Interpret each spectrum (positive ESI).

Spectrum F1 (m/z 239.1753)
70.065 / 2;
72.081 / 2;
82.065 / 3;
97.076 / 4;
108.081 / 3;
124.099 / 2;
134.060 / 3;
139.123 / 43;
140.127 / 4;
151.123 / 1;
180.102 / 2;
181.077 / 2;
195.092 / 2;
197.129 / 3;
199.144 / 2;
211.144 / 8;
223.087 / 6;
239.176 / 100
Ion formula probably C13H23N2O2+. (p = 0.63). RT 8.0 min.
Assigned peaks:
- m/z 70.065 C4H8N+ (C9H15NO2 lost)
- m/z 72.081 C4H10N+ (C9H13NO2 lost)
- m/z 82.065 C5H8N+ (C8H15NO2 lost)
- m/z 97.076 C5H9N2+ (C8H14O2 lost)
- m/z 108.081 C7H10N+ (C6H13NO2 lost)
- m/z 139.123 C8H15N2+ (C5H8O2 lost)
- m/z 197.129 C10H17N2O2+ (C3H6 lost)
- m/z 199.144 C10H19N2O2+ (C3H4 lost)
- m/z 211.144 C11H19N2O2+ (C2H4 lost)
- m/z 239.176 C13H23N2O2+ (precursor)

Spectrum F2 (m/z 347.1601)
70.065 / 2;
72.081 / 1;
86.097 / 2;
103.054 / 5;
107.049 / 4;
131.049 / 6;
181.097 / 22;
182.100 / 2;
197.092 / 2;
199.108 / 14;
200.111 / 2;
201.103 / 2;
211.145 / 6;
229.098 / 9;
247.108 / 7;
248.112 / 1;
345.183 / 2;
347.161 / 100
Formula candidates: C18H23N2O5+ 0.79. If right, neutral C18H22N2O5, [M+H]+. If C18H23N2O5+: fragment formulas: 247.108 C13H15N2O3+, 229.098 C13H13N2O2+, 211.145 C11H19N2O2+, 201.103 C12H13N2O+, 199.108 C9H15N2O3+, 197.092 C9H13N2O3+, 181.097 C9H13N2O2+, 131.049 C9H7O+, 107.049 C7H7O+, 103.054 C8H7+, 86.097 C5H12N+, 72.081 C4H10N+, 70.065 C4H8N+. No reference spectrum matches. RT 8.5 min.

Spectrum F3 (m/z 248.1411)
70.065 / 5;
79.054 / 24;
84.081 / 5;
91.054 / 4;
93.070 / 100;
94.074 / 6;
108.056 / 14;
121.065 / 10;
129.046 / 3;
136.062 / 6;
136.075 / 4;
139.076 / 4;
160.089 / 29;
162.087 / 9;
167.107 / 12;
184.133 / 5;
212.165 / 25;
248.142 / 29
Mass differences fit HCl to 212.165. Low-mass fragments fit 121.065 C8H9O+, 93.070 C7H9+, 79.054 C6H7+. No confident formula. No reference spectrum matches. RT 7.6 min.

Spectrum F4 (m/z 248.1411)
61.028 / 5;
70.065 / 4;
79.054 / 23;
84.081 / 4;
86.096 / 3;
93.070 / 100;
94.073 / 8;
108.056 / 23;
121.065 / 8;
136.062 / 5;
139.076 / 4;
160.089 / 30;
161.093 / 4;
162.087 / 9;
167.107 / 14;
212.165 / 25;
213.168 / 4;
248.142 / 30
Mass differences fit HCl to 212.165. Low-mass fragments fit 93.070 C7H9+, 79.054 C6H7+, 61.028 C2H5O2+. No confident formula. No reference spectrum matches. RT 7.6 min.

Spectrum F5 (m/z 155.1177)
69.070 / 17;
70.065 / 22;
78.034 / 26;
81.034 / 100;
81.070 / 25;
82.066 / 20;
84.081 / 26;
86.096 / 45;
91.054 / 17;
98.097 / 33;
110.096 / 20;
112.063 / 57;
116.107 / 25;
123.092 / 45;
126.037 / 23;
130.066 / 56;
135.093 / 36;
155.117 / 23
Likely formula C8H14N2O ([M+H]+, ion C8H15N2O+). (p = 0.77). RT 8.0 min.
Assigned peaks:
- m/z 69.070 C5H9+ (C3H6N2O lost)
- m/z 70.065 C4H8N+ (C4H7NO lost)
- m/z 78.034 C5H4N+ (C3H11NO lost)
- m/z 81.034 C5H5O+ (C3H10N2 lost)
- m/z 81.070 C6H9+ (C2H6N2O lost)
- m/z 82.066 C5H8N+ (C3H7NO lost)
- m/z 84.081 C5H10N+ (C3H5NO lost)
- m/z 86.096 C5H12N+ (C3H3NO lost)
- m/z 91.054 C7H7+ (CH8N2O lost)
- m/z 98.097 C6H12N+ (C2H3NO lost)
- m/z 110.096 C7H12N+ (CH3NO lost)
- m/z 116.107 C6H14NO+ (C2HN lost)
- m/z 123.092 C7H11N2+ (CH4O lost)
- m/z 155.117 C8H15N2O+ (precursor)

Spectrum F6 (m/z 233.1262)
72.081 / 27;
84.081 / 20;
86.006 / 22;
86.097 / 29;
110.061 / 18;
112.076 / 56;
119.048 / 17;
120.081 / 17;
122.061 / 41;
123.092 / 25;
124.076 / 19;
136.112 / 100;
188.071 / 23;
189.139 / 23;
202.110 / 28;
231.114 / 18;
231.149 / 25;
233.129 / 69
Ion formula probably C13H17N2O2+. (p = 0.83). RT 8.4 min.
Assigned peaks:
- m/z 72.081 C4H10N+ (C9H7NO2 lost)
- m/z 84.081 C5H10N+ (C8H7NO2 lost)
- m/z 86.097 C5H12N+ (C8H5NO2 lost)
- m/z 110.061 C6H8NO+ (C7H9NO lost)
- m/z 112.076 C6H10NO+ (C7H7NO lost)
- m/z 120.081 C8H10N+ (C5H7NO2 lost)
- m/z 122.061 C7H8NO+ (C6H9NO lost)
- m/z 123.092 C7H11N2+ (C6H6O2 lost)
- m/z 124.076 C7H10NO+ (C6H7NO lost)
- m/z 136.112 C9H14N+ (C4H3NO2 lost)
- m/z 188.071 C11H10NO2+ (C2H7N lost)
- m/z 189.139 C12H17N2+ (CO2 lost)
- m/z 202.110 C12H14N2O+•
- m/z 233.129 C13H17N2O2+ (precursor)

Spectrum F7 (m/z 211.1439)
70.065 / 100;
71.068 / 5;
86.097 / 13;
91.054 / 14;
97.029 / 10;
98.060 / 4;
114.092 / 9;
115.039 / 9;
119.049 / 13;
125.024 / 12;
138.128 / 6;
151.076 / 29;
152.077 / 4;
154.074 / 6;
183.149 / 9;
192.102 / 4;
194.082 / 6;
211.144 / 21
Likely Cyclo(proline-leucine), CC(C)CC1NC(=O)C2CCCN2C1=O or a close isomer (C11H18N2O2, [M+H]+). Class: Carboxylic acids and derivatives. (p = 0.78). RT 7.7 min.
Chance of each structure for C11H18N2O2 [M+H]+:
- Cyclo(proline-leucine), CC(C)CC1NC(=O)C2CCCN2C1=O: 78%
- something else: 22%
Assigned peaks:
- m/z 70.065 C4H8N+ (C7H11NO2 lost)
- m/z 86.097 C5H12N+ (C6H7NO2 lost)
- m/z 91.054 C7H7+ (C4H12N2O2 lost)
- m/z 97.029 C5H5O2+ (C6H14N2 lost)
- m/z 98.060 C5H8NO+ (C6H11NO lost)
- m/z 114.092 C6H12NO+ (C5H7NO lost)
- m/z 119.049 C8H7O+ (C3H12N2O lost)
- m/z 138.128 C9H16N+ (C2H3NO2 lost)
- m/z 151.076 C9H11O2+ (C2H8N2 lost)
- m/z 183.149 C10H19N2O+ (CO lost)
- m/z 211.144 C11H19N2O2+ (precursor)

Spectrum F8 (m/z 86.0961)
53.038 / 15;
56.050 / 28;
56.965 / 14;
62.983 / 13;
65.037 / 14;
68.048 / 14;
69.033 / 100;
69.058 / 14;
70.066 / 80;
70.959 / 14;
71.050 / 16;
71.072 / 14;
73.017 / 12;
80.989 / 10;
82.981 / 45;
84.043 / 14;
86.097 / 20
Ion formula probably C5H12N+. RT 8.4 min.

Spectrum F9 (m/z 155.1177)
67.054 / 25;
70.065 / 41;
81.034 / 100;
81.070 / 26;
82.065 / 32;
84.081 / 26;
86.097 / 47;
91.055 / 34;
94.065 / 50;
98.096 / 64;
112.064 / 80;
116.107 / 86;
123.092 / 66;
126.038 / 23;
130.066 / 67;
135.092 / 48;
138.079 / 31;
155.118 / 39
Likely formula C8H14N2O ([M+H]+, ion C8H15N2O+). (p = 0.77). RT 8.1 min.
Assigned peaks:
- m/z 67.054 C5H7+ (C3H8N2O lost)
- m/z 70.065 C4H8N+ (C4H7NO lost)
- m/z 81.034 C5H5O+ (C3H10N2 lost)
- m/z 81.070 C6H9+ (C2H6N2O lost)
- m/z 82.065 C5H8N+ (C3H7NO lost)
- m/z 84.081 C5H10N+ (C3H5NO lost)
- m/z 86.097 C5H12N+ (C3H3NO lost)
- m/z 91.055 C7H7+ (CH8N2O lost)
- m/z 94.065 C6H8N+ (C2H7NO lost)
- m/z 98.096 C6H12N+ (C2H3NO lost)
- m/z 116.107 C6H14NO+ (C2HN lost)
- m/z 123.092 C7H11N2+ (CH4O lost)
- m/z 155.118 C8H15N2O+ (precursor)

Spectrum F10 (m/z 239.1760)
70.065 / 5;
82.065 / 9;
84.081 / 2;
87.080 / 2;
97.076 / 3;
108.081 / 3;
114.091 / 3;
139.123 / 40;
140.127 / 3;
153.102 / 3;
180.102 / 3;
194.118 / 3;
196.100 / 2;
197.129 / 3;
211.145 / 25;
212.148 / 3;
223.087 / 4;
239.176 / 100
Ion formula probably C13H23N2O2+. (p = 0.63). RT 8.1 min.
Assigned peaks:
- m/z 70.065 C4H8N+ (C9H15NO2 lost)
- m/z 82.065 C5H8N+ (C8H15NO2 lost)
- m/z 84.081 C5H10N+ (C8H13NO2 lost)
- m/z 87.080 C5H11O+ (C8H12N2O lost)
- m/z 97.076 C5H9N2+ (C8H14O2 lost)
- m/z 108.081 C7H10N+ (C6H13NO2 lost)
- m/z 114.091 C6H12NO+ (C7H11NO lost)
- m/z 139.123 C8H15N2+ (C5H8O2 lost)
- m/z 153.102 C8H13N2O+ (C5H10O lost)
- m/z 180.102 C10H14NO2+ (C3H9N lost)
- m/z 194.118 C11H16NO2+ (C2H7N lost)
- m/z 197.129 C10H17N2O2+ (C3H6 lost)
- m/z 211.145 C11H19N2O2+ (C2H4 lost)
- m/z 239.176 C13H23N2O2+ (precursor)

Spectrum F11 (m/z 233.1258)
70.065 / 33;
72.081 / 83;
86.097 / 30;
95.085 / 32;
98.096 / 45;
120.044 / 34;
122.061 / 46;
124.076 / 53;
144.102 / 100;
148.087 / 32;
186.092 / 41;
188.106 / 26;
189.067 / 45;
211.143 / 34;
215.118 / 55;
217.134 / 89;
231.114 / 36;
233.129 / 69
Ion formula probably C13H17N2O2+. (p = 0.86). RT 8.8 min.
Assigned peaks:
- m/z 70.065 C4H8N+ (C9H9NO2 lost)
- m/z 72.081 C4H10N+ (C9H7NO2 lost)
- m/z 86.097 C5H12N+ (C8H5NO2 lost)
- m/z 95.085 C7H11+ (C6H6N2O2 lost)
- m/z 98.096 C6H12N+ (C7H5NO2 lost)
- m/z 120.044 C7H6NO+ (C6H11NO lost)
- m/z 122.061 C7H8NO+ (C6H9NO lost)
- m/z 124.076 C7H10NO+ (C6H7NO lost)
- m/z 144.102 C7H14NO2+ (C6H3N lost)
- m/z 186.092 C12H12NO+ (CH5NO lost)
- m/z 189.067 C10H9N2O2+ (C3H8 lost)
- m/z 215.118 C13H15N2O+ (H2O lost)
- m/z 233.129 C13H17N2O2+ (precursor)

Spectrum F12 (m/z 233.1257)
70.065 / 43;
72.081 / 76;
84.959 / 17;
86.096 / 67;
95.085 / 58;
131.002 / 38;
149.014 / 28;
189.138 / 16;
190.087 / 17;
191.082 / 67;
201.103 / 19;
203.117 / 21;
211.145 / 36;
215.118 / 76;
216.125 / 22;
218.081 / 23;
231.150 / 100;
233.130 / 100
Ion formula probably C13H17N2O2+. (p = 0.90). RT 7.9 min.
Assigned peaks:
- m/z 70.065 C4H8N+ (C9H9NO2 lost)
- m/z 72.081 C4H10N+ (C9H7NO2 lost)
- m/z 86.096 C5H12N+ (C8H5NO2 lost)
- m/z 95.085 C7H11+ (C6H6N2O2 lost)
- m/z 189.138 C12H17N2+ (CO2 lost)
- m/z 190.087 C11H12NO2+ (C2H5N lost)
- m/z 191.082 C10H11N2O2+ (C3H6 lost)
- m/z 201.103 C12H13N2O+ (CH4O lost)
- m/z 203.117 C12H15N2O+ (CH2O lost)
- m/z 215.118 C13H15N2O+ (H2O lost)
- m/z 233.130 C13H17N2O2+ (precursor)

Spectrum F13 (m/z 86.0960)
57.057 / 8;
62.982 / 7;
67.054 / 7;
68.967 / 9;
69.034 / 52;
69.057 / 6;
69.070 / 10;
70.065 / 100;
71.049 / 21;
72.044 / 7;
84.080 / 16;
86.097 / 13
Ion formula probably C5H12N+. (p = 0.62). RT 8.4 min.
Chance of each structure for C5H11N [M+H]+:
- Piperidine, C1CCNCC1: 12%
- 1-methylpyrrolidine, CN1CCCC1: 4%
- something else: 84%
Assigned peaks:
- m/z 69.070 C5H9+ (NH3 lost)
- m/z 70.065 C4H8N+ (CH4 lost)
- m/z 86.097 C5H12N+ (precursor)

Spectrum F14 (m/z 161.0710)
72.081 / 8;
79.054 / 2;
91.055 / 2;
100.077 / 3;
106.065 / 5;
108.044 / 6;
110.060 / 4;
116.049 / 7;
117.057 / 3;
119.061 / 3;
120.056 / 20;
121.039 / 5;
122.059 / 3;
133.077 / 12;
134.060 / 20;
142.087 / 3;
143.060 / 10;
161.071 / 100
Likely formula C9H8N2O ([M+H]+, ion C9H9N2O+). (p = 0.93). RT 8.7 min.
Assigned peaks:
- m/z 79.054 C6H7+ (C3H2N2O lost)
- m/z 91.055 C7H7+ (C2H2N2O lost)
- m/z 106.065 C7H8N+ (C2HNO lost)
- m/z 108.044 C6H6NO+ (C3H3N lost)
- m/z 116.049 C8H6N+ (CH3NO lost)
- m/z 117.057 C8H7N+•
- m/z 119.061 C7H7N2+ (C2H2O lost)
- m/z 121.039 C6H5N2O+ (C3H4 lost)
- m/z 133.077 C8H9N2+ (CO lost)
- m/z 134.060 C8H8NO+ (HCN lost)
- m/z 143.060 C9H7N2+ (H2O lost)
- m/z 161.071 C9H9N2O+ (precursor)

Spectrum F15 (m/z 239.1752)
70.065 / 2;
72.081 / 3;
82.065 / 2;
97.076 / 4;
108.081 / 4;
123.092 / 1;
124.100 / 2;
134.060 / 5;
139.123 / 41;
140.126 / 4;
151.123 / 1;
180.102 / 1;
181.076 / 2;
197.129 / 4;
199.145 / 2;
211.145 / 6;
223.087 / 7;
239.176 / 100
Ion formula probably C13H23N2O2+. (p = 0.63). RT 8.0 min.
Assigned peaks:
- m/z 70.065 C4H8N+ (C9H15NO2 lost)
- m/z 72.081 C4H10N+ (C9H13NO2 lost)
- m/z 82.065 C5H8N+ (C8H15NO2 lost)
- m/z 97.076 C5H9N2+ (C8H14O2 lost)
- m/z 108.081 C7H10N+ (C6H13NO2 lost)
- m/z 139.123 C8H15N2+ (C5H8O2 lost)
- m/z 197.129 C10H17N2O2+ (C3H6 lost)
- m/z 199.145 C10H19N2O2+ (C3H4 lost)
- m/z 211.145 C11H19N2O2+ (C2H4 lost)
- m/z 239.176 C13H23N2O2+ (precursor)

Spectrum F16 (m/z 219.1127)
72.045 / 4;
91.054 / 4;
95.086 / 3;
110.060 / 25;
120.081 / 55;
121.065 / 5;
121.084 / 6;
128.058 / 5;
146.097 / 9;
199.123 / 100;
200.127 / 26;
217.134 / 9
Likely formula C12H14N2O2 ([M+H]+, ion C12H15N2O2+). Some main peaks are unassigned, so the spectrum may be mixed. RT 7.5 min.

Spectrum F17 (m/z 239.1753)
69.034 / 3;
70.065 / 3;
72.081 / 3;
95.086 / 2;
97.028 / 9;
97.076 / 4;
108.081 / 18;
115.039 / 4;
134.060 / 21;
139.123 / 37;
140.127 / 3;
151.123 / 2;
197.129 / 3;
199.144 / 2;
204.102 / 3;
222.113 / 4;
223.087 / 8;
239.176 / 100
Ion formula probably C13H23N2O2+. (p = 0.63). RT 7.9 min.
Assigned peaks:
- m/z 69.034 C4H5O+ (C9H18N2O lost)
- m/z 70.065 C4H8N+ (C9H15NO2 lost)
- m/z 72.081 C4H10N+ (C9H13NO2 lost)
- m/z 95.086 C7H11+ (C6H12N2O2 lost)
- m/z 97.028 C5H5O2+ (C8H18N2 lost)
- m/z 97.076 C5H9N2+ (C8H14O2 lost)
- m/z 108.081 C7H10N+ (C6H13NO2 lost)
- m/z 139.123 C8H15N2+ (C5H8O2 lost)
- m/z 151.123 C9H15N2+ (C4H8O2 lost)
- m/z 197.129 C10H17N2O2+ (C3H6 lost)
- m/z 199.144 C10H19N2O2+ (C3H4 lost)
- m/z 239.176 C13H23N2O2+ (precursor)

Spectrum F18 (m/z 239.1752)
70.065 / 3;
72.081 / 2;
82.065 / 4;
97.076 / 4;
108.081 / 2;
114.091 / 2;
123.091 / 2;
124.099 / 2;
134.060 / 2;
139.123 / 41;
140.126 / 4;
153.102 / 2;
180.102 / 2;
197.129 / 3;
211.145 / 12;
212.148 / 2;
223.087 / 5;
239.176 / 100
Ion formula probably C13H23N2O2+. (p = 0.63). RT 8.1 min.
Assigned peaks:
- m/z 70.065 C4H8N+ (C9H15NO2 lost)
- m/z 72.081 C4H10N+ (C9H13NO2 lost)
- m/z 82.065 C5H8N+ (C8H15NO2 lost)
- m/z 97.076 C5H9N2+ (C8H14O2 lost)
- m/z 108.081 C7H10N+ (C6H13NO2 lost)
- m/z 123.091 C7H11N2+ (C6H12O2 lost)
- m/z 139.123 C8H15N2+ (C5H8O2 lost)
- m/z 153.102 C8H13N2O+ (C5H10O lost)
- m/z 180.102 C10H14NO2+ (C3H9N lost)
- m/z 197.129 C10H17N2O2+ (C3H6 lost)
- m/z 211.145 C11H19N2O2+ (C2H4 lost)
- m/z 239.176 C13H23N2O2+ (precursor)

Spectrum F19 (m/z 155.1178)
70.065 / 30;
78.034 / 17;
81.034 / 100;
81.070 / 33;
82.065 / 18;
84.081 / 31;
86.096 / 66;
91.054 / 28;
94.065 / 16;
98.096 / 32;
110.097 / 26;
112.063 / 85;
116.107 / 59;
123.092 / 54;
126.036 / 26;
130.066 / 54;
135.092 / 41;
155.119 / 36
Likely formula C8H14N2O ([M+H]+, ion C8H15N2O+). (p = 0.78). RT 8.1 min.
Assigned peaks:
- m/z 70.065 C4H8N+ (C4H7NO lost)
- m/z 78.034 C5H4N+ (C3H11NO lost)
- m/z 81.034 C5H5O+ (C3H10N2 lost)
- m/z 81.070 C6H9+ (C2H6N2O lost)
- m/z 82.065 C5H8N+ (C3H7NO lost)
- m/z 84.081 C5H10N+ (C3H5NO lost)
- m/z 86.096 C5H12N+ (C3H3NO lost)
- m/z 91.054 C7H7+ (CH8N2O lost)
- m/z 94.065 C6H8N+ (C2H7NO lost)
- m/z 98.096 C6H12N+ (C2H3NO lost)
- m/z 110.097 C7H12N+ (CH3NO lost)
- m/z 116.107 C6H14NO+ (C2HN lost)
- m/z 123.092 C7H11N2+ (CH4O lost)
- m/z 155.119 C8H15N2O+ (precursor)

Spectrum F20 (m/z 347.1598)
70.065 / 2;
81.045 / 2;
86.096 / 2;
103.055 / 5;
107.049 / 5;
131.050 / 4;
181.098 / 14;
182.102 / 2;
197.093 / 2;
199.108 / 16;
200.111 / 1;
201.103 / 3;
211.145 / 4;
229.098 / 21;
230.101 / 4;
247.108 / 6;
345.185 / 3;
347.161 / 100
Mass differences fit C6H10O4 to 201.103. Formula candidates: C18H23N2O5+ 0.87. If right, neutral C18H22N2O5, [M+H]+. If C18H23N2O5+: fragments: 247.108 C13H15N2O3+, 229.098 C13H13N2O2+, 211.145 C11H19N2O2+, 201.103 C12H13N2O+, 199.108 C9H15N2O3+, 197.093 C9H13N2O3+, 181.098 C9H13N2O2+, 131.050 C9H7O+, 107.049 C7H7O+, 103.055 C8H7+, 86.096 C5H12N+, 81.045 C4H5N2+, 70.065 C4H8N+. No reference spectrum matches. RT 8.5 min.

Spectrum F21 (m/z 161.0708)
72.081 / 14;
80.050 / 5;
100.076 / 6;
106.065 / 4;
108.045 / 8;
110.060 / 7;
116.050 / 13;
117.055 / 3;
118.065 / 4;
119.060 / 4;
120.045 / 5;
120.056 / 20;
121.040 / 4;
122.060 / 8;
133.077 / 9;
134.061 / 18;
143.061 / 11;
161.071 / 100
Likely formula C9H8N2O ([M+H]+, ion C9H9N2O+). (p = 0.93). RT 8.7 min.
Assigned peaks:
- m/z 80.050 C5H6N+ (C4H3NO lost)
- m/z 106.065 C7H8N+ (C2HNO lost)
- m/z 108.045 C6H6NO+ (C3H3N lost)
- m/z 116.050 C8H6N+ (CH3NO lost)
- m/z 118.065 C8H8N+ (HNCO lost)
- m/z 119.060 C7H7N2+ (C2H2O lost)
- m/z 120.045 C7H6NO+ (C2H3N lost)
- m/z 121.040 C6H5N2O+ (C3H4 lost)
- m/z 122.060 C7H8NO+ (C2HN lost)
- m/z 133.077 C8H9N2+ (CO lost)
- m/z 134.061 C8H8NO+ (HCN lost)
- m/z 143.061 C9H7N2+ (H2O lost)
- m/z 161.071 C9H9N2O+ (precursor)

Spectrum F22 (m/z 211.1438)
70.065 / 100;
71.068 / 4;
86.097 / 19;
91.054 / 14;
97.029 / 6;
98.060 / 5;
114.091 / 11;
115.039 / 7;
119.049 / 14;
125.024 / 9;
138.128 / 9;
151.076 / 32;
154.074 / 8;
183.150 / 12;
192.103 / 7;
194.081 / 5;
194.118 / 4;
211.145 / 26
Likely Cyclo(proline-leucine), CC(C)CC1NC(=O)C2CCCN2C1=O or a close isomer (C11H18N2O2, [M+H]+). Class: Carboxylic acids and derivatives. (p = 0.78). RT 7.7 min.
Chance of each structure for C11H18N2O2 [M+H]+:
- Cyclo(proline-leucine), CC(C)CC1NC(=O)C2CCCN2C1=O: 78%
- something else: 22%
Assigned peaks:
- m/z 70.065 C4H8N+ (C7H11NO2 lost)
- m/z 86.097 C5H12N+ (C6H7NO2 lost)
- m/z 91.054 C7H7+ (C4H12N2O2 lost)
- m/z 97.029 C5H5O2+ (C6H14N2 lost)
- m/z 98.060 C5H8NO+ (C6H11NO lost)
- m/z 114.091 C6H12NO+ (C5H7NO lost)
- m/z 119.049 C8H7O+ (C3H12N2O lost)
- m/z 138.128 C9H16N+ (C2H3NO2 lost)
- m/z 151.076 C9H11O2+ (C2H8N2 lost)
- m/z 183.150 C10H19N2O+ (CO lost)
- m/z 194.118 C11H16NO2+ (NH3 lost)
- m/z 211.145 C11H19N2O2+ (precursor)

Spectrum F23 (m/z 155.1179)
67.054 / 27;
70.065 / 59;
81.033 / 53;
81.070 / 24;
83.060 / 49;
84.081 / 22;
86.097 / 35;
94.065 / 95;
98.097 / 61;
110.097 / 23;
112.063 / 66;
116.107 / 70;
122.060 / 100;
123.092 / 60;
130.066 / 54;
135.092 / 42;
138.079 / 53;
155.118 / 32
Ion formula probably C8H15N2O+. (p = 0.86). RT 8.1 min.
Chance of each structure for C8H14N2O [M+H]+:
- Milameline, CON=CC1=CCCN(C)C1: 47%
- 3,9-diazabicyclo[3.3.2]decan-10-one, O=C1NC2CCCC1CNC2: 3%
- something else: 50%
Assigned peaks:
- m/z 67.054 C5H7+ (C3H8N2O lost)
- m/z 70.065 C4H8N+ (C4H7NO lost)
- m/z 81.033 C5H5O+ (C3H10N2 lost)
- m/z 81.070 C6H9+ (C2H6N2O lost)
- m/z 83.060 C4H7N2+ (C4H8O lost)
- m/z 84.081 C5H10N+ (C3H5NO lost)
- m/z 86.097 C5H12N+ (C3H3NO lost)
- m/z 94.065 C6H8N+ (C2H7NO lost)
- m/z 98.097 C6H12N+ (C2H3NO lost)
- m/z 110.097 C7H12N+ (CH3NO lost)
- m/z 116.107 C6H14NO+ (C2HN lost)
- m/z 123.092 C7H11N2+ (CH4O lost)
- m/z 155.118 C8H15N2O+ (precursor)

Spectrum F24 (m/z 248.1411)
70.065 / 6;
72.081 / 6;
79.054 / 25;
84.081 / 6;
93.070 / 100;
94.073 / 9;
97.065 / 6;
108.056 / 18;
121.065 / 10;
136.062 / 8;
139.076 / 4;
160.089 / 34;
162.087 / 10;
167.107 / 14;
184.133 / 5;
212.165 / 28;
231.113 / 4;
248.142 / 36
Mass differences fit HCl to 212.165. Low-mass fragments fit 97.065 C6H9O+, 93.070 C7H9+, 84.081 C5H10N+, 79.054 C6H7+, 72.081 C4H10N+, 70.065 C4H8N+. No confident formula. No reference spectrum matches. RT 7.6 min.

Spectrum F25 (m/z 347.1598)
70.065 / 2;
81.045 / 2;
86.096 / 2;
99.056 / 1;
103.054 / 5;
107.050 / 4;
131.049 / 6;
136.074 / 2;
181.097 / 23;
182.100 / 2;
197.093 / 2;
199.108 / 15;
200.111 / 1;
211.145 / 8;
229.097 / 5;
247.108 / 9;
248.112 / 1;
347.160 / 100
Formula candidates: C18H23N2O5+ 0.73. If right, neutral C18H22N2O5, [M+H]+. If C18H23N2O5+: main product ions: 247.108 C13H15N2O3+, 229.097 C13H13N2O2+, 211.145 C11H19N2O2+, 199.108 C9H15N2O3+, 197.093 C9H13N2O3+, 181.097 C9H13N2O2+, 131.049 C9H7O+, 107.050 C7H7O+, 103.054 C8H7+, 99.056 C4H7N2O+, 86.096 C5H12N+, 81.045 C4H5N2+, 70.065 C4H8N+. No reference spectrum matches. RT 8.4 min.

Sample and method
Instrument: maXis
Preparation in this study: Cultures grown in DMBgly, KsB, MM9 or R4 media; extracts analysed by LC-MS/MS on a maXis qTOF.
Run type: medium control
Medium: R4
Data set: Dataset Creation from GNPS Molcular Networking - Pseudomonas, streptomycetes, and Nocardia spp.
